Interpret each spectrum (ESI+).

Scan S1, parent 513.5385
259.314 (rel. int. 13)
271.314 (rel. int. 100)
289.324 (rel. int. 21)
Reads as inorganic or metal-containing ion. This scan alone may not settle the call. (p = 0.78). Retention 1187 s.

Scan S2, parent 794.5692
146.982 (rel. int. 84) "C2H5NaO4P+"
184.074 (rel. int. 100)
185.078 (rel. int. 17)
589.522 (rel. int. 38) "C38H69O4+"
611.504 (rel. int. 65)
735.497 (rel. int. 22) "C40H73NaO8P+"
794.581 (rel. int. 8)
Ion formula probably C43H82NNaO8P+. Class: Glycerophospholipids. (p = 0.67). Retention 1192 s.

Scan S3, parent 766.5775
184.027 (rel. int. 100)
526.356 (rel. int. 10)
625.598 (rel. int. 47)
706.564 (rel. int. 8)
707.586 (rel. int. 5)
Ion formula probably C44H81NO7P+. This scan alone may not settle the call. Retention 1194 s.

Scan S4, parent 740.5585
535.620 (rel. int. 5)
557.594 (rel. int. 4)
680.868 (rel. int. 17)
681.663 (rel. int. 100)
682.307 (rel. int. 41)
Ion formula probably C40H80NNaO7P+. This scan alone may not settle the call. Much of the strong signal is not assigned to this ion. Retention 1196 s.

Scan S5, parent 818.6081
184.016 (rel. int. 100) "C7H7NO3P+"
506.449 (rel. int. 4)
552.383 (rel. int. 12) "C31H55NO5P+"
633.680 (rel. int. 4)
677.578 (rel. int. 86) "C45H75NO3+•"
Likely the lipid PC O-40:7 (C48H84NO7P, [M+H]+). This scan alone may not settle the call. (p = 0.76). Retention 1205 s.

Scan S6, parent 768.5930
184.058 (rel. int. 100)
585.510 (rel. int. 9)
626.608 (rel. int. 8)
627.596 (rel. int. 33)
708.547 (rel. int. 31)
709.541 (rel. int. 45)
Ion formula probably C44H83NO7P+. Retention 1206 s.

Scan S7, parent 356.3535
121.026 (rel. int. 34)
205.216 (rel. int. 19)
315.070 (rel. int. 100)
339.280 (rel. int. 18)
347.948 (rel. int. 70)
Composition C22H46NO2+; not identified further. Retention 1209 s.

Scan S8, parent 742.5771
184.081 (rel. int. 69)
502.416 (rel. int. 5)
601.593 (rel. int. 100) "C41H77O2+"
682.600 (rel. int. 14)
683.585 (rel. int. 10)
Ion formula probably C42H81NO7P+. This scan alone may not settle the call. (p = 0.78). Retention 1211 s.

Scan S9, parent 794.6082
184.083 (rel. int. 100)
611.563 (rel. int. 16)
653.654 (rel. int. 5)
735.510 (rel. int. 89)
Ion formula probably C46H85NO7P+. This scan alone may not settle the call. Retention 1212 s.

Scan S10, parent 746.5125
95.086 (rel. int. 5) "C7H11+"
97.065 (rel. int. 4) "C6H9O+"
120.967 (rel. int. 32)
145.998 (rel. int. 9) "C2H6NNaO3P+"
164.009 (rel. int. 52) "C2H8NNaO4P+"
184.074 (rel. int. 100)
185.078 (rel. int. 7)
279.269 (rel. int. 18) "C19H35O+"
417.239 (rel. int. 5) "C19H39NaO6P+"
463.224 (rel. int. 23) "C23H37NaO6P+"
583.511 (rel. int. 9) "C39H67O3+"
605.493 (rel. int. 46)
623.504 (rel. int. 5)
703.470 (rel. int. 64) "C39H69NaO7P+"
746.510 (rel. int. 7) "C41H74NNaO7P+ (precursor)"
Ion formula probably C41H74NNaO7P+. Class: Glycerophospholipids. (p = 0.72). Retention 1215 s.

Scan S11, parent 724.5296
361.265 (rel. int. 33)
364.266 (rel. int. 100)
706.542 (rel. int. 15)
Ion formula probably C41H75NO7P+. Retention 1223 s.

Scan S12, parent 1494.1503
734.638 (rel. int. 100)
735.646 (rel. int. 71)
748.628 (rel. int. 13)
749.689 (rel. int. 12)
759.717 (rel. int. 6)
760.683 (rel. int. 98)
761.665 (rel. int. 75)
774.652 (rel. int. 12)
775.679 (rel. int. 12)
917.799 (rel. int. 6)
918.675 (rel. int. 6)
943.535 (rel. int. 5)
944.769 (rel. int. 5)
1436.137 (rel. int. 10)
Ion formula probably C80H164N2NaO16P2+. This ion alone may not settle the call. Much of the strong signal is not assigned to this ion. Retention 1227 s.

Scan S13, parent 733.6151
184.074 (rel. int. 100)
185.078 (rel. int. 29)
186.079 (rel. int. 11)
Ion formula probably C41H84N2O6P+. What was isolated is the M+2 isotope of that ion. (p = 0.75). Retention 1232 s.

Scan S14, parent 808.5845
146.982 (rel. int. 100) "C2H5NaO4P+"
265.254 (rel. int. 4) "C18H33O+"
467.255 (rel. int. 7) "C23H41NaO6P+"
603.537 (rel. int. 44) "C39H71O4+"
625.519 (rel. int. 79)
749.512 (rel. int. 24) "C41H75NaO8P+"
808.586 (rel. int. 9) "C44H84NNaO8P+ (precursor)"
Composition C44H84NNaO8P+; not identified further. (p = 0.95). Retention 1242 s.

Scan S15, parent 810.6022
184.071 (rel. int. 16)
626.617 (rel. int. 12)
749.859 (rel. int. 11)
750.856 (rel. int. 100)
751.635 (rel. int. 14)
Ion formula probably C46H85NO8P+. Much of the strong signal is not assigned to this ion. Retention 1247 s.

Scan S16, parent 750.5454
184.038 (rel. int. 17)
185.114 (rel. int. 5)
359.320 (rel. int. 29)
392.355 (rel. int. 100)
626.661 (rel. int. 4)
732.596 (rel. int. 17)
Ion formula probably C43H77NO7P+. Retention 1257 s.

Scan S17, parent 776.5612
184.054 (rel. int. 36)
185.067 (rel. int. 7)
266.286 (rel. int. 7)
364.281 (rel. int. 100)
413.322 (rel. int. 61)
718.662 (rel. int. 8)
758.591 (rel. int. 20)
Ion formula probably C45H79NO7P+. This scan alone may not settle the call. Retention 1258 s.

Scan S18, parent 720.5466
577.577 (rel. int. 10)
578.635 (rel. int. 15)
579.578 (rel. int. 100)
Ion formula probably C39H77NO8P+. What was isolated is the M+2 isotope of that ion. Retention 1258 s.

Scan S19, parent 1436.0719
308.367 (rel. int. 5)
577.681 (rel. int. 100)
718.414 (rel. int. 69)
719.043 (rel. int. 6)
Ion formula probably C78H153N2O16P2+. This ion alone may not settle the call. Much of the strong signal is not assigned to this ion. Retention 1259 s.

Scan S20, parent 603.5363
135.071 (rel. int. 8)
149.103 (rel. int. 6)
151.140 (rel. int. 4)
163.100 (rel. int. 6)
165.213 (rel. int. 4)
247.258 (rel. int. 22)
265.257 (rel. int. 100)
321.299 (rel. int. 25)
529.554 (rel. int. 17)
Ion formula probably C39H71O4+. Much of the strong signal is not assigned to this ion. Retention 1263 s.

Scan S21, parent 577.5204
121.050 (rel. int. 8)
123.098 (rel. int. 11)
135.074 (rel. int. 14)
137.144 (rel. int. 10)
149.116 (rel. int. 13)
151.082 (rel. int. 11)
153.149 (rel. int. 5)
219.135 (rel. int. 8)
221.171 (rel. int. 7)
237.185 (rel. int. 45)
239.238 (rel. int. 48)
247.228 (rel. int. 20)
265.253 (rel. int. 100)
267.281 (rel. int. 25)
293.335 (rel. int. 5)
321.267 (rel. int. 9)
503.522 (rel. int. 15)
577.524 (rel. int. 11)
Ion formula probably C37H69O4+. Retention 1266 s.

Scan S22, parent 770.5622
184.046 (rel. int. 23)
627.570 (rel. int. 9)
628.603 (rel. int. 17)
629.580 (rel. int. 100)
Ion formula probably C43H79NO8P+. What was isolated is the M+2 isotope of that ion. (p = 0.52). Retention 1271 s.

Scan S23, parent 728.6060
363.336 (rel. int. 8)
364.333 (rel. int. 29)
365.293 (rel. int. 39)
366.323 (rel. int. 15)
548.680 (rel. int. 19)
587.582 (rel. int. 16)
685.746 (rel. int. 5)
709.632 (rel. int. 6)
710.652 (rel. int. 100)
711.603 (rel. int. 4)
Ion formula probably C42H82NO8+. This scan alone may not settle the call. Much of the strong signal is not assigned to this ion. Retention 1271 s.

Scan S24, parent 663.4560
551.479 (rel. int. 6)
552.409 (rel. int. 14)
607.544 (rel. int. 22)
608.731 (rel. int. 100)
Composition C42H64O4P+; not identified further. This scan alone may not settle the call. Much of the strong signal is not assigned to this ion. Retention 1277 s.

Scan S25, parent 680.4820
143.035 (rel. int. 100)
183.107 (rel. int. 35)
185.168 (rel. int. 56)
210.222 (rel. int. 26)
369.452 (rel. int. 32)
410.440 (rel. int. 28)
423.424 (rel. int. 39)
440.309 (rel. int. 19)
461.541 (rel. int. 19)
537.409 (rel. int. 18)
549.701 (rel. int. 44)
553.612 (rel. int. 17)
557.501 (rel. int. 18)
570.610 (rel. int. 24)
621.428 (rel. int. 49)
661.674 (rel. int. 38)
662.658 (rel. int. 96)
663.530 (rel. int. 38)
Composition C42H67NO4P+; not identified further. This ion alone may not settle the call. Much of the strong signal is not assigned to this ion. Retention 1279 s.

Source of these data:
Organism: Homo sapiens
Acquired on: LTQ Orbitrap Velos
Time: 48 h
Treatment: viral protein NSP11 plasmid
Strain: HEK293T
Material: cells
Data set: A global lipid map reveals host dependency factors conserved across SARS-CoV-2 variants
